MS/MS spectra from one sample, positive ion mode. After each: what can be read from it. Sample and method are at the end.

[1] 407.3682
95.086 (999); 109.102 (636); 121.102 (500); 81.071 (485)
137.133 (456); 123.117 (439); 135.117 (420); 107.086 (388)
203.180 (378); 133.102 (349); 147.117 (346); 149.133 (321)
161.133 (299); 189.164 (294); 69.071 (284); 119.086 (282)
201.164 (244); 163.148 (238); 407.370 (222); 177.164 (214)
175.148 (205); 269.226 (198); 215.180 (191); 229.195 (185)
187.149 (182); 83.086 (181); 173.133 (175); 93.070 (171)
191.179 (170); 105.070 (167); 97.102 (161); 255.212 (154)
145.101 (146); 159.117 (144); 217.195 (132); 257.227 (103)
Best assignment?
Fragments with one fitting formula: 173.133 C13H17+, 163.148 C12H19+, 161.133 C12H17+, 159.117 C12H15+, 149.133 C11H17+, 147.117 C11H15+, 145.101 C11H13+, 137.133 C10H17+, 135.117 C10H15+, 133.102 C10H13+, 123.117 C9H15+, 121.102 C9H13+, 119.086 C9H11+, 109.102 C8H13+, 107.086 C8H11+, 105.070 C8H9+, 97.102 C7H13+, 95.086 C7H11+, 93.070 C7H9+, 83.086 C6H11+, 81.071 C6H9+. Retention 7.1 min.

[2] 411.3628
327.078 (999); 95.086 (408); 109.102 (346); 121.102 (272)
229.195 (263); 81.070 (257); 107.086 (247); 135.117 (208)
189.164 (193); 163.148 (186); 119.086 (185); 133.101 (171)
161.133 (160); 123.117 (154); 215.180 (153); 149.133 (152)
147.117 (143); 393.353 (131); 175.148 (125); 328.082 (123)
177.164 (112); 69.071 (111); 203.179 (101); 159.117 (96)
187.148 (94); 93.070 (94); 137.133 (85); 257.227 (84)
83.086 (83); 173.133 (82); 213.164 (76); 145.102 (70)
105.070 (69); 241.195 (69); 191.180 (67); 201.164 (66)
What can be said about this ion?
Fragments with one fitting formula: 173.133 C13H17+, 163.148 C12H19+, 161.133 C12H17+, 159.117 C12H15+, 149.133 C11H17+, 147.117 C11H15+, 145.102 C11H13+, 137.133 C10H17+, 135.117 C10H15+, 133.101 C10H13+, 123.117 C9H15+, 121.102 C9H13+, 119.086 C9H11+, 109.102 C8H13+, 107.086 C8H11+, 105.070 C8H9+, 95.086 C7H11+, 93.070 C7H9+, 83.086 C6H11+, 81.070 C6H9+. Retention 7.1 min.

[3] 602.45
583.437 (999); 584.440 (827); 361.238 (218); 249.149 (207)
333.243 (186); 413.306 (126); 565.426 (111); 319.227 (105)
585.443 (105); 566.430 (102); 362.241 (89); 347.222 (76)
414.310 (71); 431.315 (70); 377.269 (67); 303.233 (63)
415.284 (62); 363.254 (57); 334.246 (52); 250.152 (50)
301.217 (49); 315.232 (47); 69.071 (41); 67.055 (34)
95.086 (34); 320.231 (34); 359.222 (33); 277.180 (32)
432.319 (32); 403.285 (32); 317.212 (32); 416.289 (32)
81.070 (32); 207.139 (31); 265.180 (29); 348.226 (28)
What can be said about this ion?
Unassigned. Retention 7.1 min.

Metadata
Source: Euphorbiaceae
MS platform: Q-Exactive Plus
Preparation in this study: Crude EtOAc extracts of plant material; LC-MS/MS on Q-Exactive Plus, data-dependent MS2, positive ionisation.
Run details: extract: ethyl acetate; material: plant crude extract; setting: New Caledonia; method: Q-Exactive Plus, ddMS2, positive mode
Title: New Caledonian Euphorbiaceae part2
Accession: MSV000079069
